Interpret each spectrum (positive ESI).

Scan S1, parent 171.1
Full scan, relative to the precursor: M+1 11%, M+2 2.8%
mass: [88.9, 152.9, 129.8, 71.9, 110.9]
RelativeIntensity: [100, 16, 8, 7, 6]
Ion formula probably C9H19N2O+. This spectrum alone may not be enough to confirm it. Retention time: 2967 s. CE 35.

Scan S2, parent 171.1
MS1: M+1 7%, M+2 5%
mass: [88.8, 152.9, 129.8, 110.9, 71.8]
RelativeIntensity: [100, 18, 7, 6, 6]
Ion formula probably C9H19N2O+. This spectrum alone may not be enough to confirm it. Retention time: 2969 s. CE 35.

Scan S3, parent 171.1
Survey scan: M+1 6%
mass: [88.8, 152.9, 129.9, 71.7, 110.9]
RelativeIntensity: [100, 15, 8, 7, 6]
Ion formula probably C9H19N2O+. This spectrum alone may not be enough to confirm it. Retention time: 2971 s. CE 35.

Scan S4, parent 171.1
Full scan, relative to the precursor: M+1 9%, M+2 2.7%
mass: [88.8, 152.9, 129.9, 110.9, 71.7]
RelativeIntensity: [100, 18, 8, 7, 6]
Ion formula probably C9H19N2O+. This spectrum alone may not be enough to confirm it. Retention time: 2973 s. CE 35.

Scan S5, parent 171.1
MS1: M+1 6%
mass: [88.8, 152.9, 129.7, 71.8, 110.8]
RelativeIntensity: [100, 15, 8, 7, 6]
Ion formula probably C9H19N2O+. This spectrum alone may not be enough to confirm it. Retention time: 2977 s. CE 35.

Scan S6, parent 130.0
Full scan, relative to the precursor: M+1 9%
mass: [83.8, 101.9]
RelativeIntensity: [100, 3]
Ion formula probably C5H8NO3+. This spectrum alone may not be enough to confirm it. Retention time: 2979 s. CE 35.

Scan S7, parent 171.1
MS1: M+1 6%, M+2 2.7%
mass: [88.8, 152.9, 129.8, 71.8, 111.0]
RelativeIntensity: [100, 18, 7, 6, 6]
Ion formula probably C9H19N2O+. This spectrum alone may not be enough to confirm it. Retention time: 2983 s. CE 35.

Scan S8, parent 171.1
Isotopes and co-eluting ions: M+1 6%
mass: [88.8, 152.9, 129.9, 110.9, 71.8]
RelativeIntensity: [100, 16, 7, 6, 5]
Ion formula probably C9H19N2O+. This spectrum alone may not be enough to confirm it. Retention time: 2985 s. CE 35.

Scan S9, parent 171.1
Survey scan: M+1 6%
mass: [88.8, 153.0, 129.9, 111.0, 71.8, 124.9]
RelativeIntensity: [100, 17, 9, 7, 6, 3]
Ion formula probably C9H19N2O+. This spectrum alone may not be enough to confirm it. Retention time: 2988 s. CE 35.

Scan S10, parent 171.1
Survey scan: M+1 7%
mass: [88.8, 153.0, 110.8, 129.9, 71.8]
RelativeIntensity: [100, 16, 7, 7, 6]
Ion formula probably C9H19N2O+. This spectrum alone may not be enough to confirm it. Retention time: 2990 s. CE 35.

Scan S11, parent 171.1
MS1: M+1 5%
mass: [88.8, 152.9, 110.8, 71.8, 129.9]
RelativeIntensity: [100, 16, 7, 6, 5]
Ion formula probably C9H19N2O+. This spectrum alone may not be enough to confirm it. Retention time: 2992 s. CE 35.

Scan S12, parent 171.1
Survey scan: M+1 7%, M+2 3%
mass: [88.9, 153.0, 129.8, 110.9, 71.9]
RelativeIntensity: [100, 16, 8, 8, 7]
Ion formula probably C9H19N2O+. This spectrum alone may not be enough to confirm it. Retention time: 2994 s. CE 35.

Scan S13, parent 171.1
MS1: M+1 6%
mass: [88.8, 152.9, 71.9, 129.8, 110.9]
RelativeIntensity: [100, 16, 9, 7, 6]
Ion formula probably C9H19N2O+. This spectrum alone may not be enough to confirm it. Retention time: 2996 s. CE 35.

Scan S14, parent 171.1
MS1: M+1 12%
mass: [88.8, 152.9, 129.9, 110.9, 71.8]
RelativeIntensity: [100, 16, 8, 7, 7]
Ion formula probably C9H19N2O+. This spectrum alone may not be enough to confirm it. Retention time: 2998 s. CE 35.

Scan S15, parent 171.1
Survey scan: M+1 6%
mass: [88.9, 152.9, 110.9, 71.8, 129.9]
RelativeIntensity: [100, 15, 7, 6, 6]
Ion formula probably C9H19N2O+. This spectrum alone may not be enough to confirm it. Retention time: 3000 s. CE 35.

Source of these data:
Organism listed for the study: Solanum lycopersicum
Mass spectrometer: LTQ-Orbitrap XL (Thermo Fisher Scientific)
This injection: isolate: KTP001; organism: Solanum lycopersicum; tissue: fruit; dev stage: stage 3 fruit
Study: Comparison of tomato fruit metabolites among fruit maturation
